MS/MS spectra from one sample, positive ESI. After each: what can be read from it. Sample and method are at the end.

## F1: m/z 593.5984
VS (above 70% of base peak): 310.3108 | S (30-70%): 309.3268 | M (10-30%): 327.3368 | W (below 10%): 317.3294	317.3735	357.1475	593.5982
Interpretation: Fragments: 327.3368 C20H43N2O+, 310.3108 C20H40NO+, 309.3268 C20H41N2+. [M+H]+ of C38H76N2O2; probably CCCCCCCCCCCCCCCCCC(=O)NCCNC(=O)CCCCCCCCCCCCCCCCC or a near isomer. Class: Fatty Acyls. Confidence 0.74. It comes off at 13.1 min.
Structure candidates for C38H76N2O2 [M+H]+, most likely first: CCCCCCCCCCCCCCCCCC(=O)NCCNC(=O)CCCCCCCCCCCCCCCCC: 0.74; something else: 0.26

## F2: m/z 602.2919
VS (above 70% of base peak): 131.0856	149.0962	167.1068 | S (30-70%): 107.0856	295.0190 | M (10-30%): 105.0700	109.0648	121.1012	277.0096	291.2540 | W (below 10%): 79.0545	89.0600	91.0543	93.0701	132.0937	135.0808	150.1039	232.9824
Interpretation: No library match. No formula scored well. Fragments with one fitting formula: 167.1068 C10H15O2+, 149.0962 C10H13O+, 131.0856 C10H11+. It comes off at 11.7 min.

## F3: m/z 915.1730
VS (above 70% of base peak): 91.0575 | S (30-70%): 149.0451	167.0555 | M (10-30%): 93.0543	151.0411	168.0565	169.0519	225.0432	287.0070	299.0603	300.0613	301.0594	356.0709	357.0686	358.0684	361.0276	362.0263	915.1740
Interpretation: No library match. No formula scored well. Fragments with one fitting formula: 93.0543 C3H9O3+. It comes off at 12.1 min.

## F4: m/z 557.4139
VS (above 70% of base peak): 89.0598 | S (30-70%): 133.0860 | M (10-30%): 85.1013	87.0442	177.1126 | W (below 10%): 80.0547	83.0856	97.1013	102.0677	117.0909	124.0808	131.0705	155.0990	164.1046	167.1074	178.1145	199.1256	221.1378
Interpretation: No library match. No formula scored well. Fragments with one fitting formula: 133.0860 C6H13O3+, 89.0598 C4H9O2+, 87.0442 C4H7O2+. It comes off at 11.8 min.

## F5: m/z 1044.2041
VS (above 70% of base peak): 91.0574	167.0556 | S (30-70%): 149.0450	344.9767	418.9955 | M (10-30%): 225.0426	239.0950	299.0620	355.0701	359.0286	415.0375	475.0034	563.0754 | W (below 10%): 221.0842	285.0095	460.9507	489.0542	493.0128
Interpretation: Reads as siloxane background ion. Confidence 0.95. It comes off at 12.3 min.

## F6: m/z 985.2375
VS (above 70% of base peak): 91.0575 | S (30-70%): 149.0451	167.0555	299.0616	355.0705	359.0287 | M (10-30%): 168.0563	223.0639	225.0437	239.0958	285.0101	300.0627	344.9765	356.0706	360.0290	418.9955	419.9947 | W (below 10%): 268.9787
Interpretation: Reads as siloxane background ion. Confidence 0.95. It comes off at 12.2 min.

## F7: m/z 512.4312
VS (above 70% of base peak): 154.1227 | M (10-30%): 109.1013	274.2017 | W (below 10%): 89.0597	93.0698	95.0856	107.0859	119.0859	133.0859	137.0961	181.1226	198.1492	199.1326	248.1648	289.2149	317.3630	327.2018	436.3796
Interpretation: Fragments: 274.2017 C14H28NO4+, 154.1227 C9H16NO+. Likely formula C30H57NO5 ([M+H]+, ion C30H58NO5+). Confidence 0.85. It comes off at 11.9 min.

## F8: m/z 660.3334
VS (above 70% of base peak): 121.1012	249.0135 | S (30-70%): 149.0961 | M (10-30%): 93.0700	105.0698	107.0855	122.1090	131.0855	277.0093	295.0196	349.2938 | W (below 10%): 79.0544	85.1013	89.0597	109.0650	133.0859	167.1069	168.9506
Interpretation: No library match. No formula scored well. Fragments with one fitting formula: 149.0961 C10H13O+, 107.0855 C8H11+, 105.0698 C8H9+. It comes off at 11.5 min.

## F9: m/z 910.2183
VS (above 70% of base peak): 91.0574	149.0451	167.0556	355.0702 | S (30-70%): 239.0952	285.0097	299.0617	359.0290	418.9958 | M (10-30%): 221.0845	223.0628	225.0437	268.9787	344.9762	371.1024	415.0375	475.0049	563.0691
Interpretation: Reads as siloxane background ion. Confidence 0.95. It comes off at 12.8 min.

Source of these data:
Source given for the study: environmental samples
Acquired on: Q Exactive
Study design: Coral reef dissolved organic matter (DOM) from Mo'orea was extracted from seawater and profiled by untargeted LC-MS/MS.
Method: Q Exactive LC-MS/MS, PPL extract
Material: seawater DOM (PPL extract)
Setting: coral reef, Mo'orea
Dataset: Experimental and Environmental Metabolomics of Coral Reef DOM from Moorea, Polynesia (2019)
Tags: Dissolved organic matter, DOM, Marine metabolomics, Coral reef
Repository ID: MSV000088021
